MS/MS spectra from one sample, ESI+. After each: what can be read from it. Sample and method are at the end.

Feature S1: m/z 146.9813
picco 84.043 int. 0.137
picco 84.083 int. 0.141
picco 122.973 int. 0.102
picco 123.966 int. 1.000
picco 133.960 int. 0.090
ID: Reads as inorganic or metal-containing ion. Estimated probability 0.80. tR 7.7 min.

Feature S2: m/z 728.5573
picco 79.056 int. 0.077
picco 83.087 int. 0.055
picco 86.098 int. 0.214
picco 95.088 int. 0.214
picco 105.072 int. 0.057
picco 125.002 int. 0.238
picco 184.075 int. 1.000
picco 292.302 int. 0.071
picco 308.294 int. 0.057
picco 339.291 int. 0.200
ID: Best ion formula, uncertain: C41H79NO7P+. Likely class: Glycerophospholipids. Estimated probability 0.88. tR 8.1 min.

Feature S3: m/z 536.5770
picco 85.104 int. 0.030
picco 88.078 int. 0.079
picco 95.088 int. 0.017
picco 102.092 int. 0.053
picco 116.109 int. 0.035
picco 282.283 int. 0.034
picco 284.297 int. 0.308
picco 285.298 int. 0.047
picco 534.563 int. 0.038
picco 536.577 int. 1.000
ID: Assigned ions: 284.297 C18H38NO+, 116.109 C6H14NO+, 102.092 C5H12NO+, 88.078 C4H10NO+. Tentatively N-octadecyloctadecanamide, CCCCCCCCCCCCCCCCCCNC(=O)CCCCCCCCCCCCCCCCC or a related isomer (C36H73NO, [M+H]+). Likely class: Fatty Acyls. Estimated probability 0.51. tR 8.1 min.
Structure candidates for C36H73NO [M+H]+, most likely first: N-octadecyloctadecanamide, CCCCCCCCCCCCCCCCCCNC(=O)CCCCCCCCCCCCCCCCC: 0.51; CCCCCCCCCCCCCCCCCCNC(=O)CCCCCCCCCCCCCCC(C)C (in silico): 0.03; something else: 0.46

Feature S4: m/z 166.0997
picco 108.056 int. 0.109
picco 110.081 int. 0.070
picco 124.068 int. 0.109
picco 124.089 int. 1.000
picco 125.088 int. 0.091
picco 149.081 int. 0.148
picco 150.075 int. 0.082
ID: Mass differences fit C2H2O to 124.089. Likely formula C8H11N3O ([M+H]+, ion C8H12N3O+). A better scan would help confirm this. Estimated probability 0.84. tR 8.0 min.

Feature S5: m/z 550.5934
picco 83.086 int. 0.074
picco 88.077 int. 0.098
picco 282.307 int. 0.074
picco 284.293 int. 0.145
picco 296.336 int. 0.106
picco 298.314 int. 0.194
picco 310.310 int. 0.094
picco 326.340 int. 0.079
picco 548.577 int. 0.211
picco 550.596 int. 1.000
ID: By mass alone: 88.077 C4H10NO+, 83.086 C6H11+. tR 8.2 min.

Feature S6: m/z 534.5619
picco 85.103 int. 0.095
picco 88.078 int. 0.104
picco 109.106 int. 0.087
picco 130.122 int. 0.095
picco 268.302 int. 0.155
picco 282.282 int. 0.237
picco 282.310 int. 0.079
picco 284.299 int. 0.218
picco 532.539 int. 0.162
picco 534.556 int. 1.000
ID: By mass alone: 88.078 C4H10NO+, 85.103 C6H13+. tR 7.6 min.

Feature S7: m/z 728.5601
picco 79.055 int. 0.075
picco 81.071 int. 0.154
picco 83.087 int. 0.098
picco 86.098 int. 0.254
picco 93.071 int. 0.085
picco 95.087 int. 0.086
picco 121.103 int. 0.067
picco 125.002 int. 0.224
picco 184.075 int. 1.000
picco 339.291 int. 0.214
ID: Assigned ions: 339.291 C21H39O3+, 184.075 C5H15NO4P+, 95.087 C7H11+, 86.098 C5H12N+, 83.087 C6H11+, 81.071 C6H9+. Best ion formula, uncertain: C41H79NO7P+. Likely class: Glycerophospholipids. Estimated probability 0.88. tR 7.6 min.

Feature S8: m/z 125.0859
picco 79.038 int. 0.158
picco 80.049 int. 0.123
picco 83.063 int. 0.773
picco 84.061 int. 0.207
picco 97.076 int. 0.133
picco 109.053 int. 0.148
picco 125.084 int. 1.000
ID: By mass alone: 83.063 C4H7N2+. tR 7.8 min.

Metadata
MS platform: maXis
Study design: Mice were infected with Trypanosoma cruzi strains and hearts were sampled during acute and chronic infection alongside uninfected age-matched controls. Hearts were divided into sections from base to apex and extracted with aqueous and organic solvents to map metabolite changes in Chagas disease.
This injection: run type: pooled QC
Data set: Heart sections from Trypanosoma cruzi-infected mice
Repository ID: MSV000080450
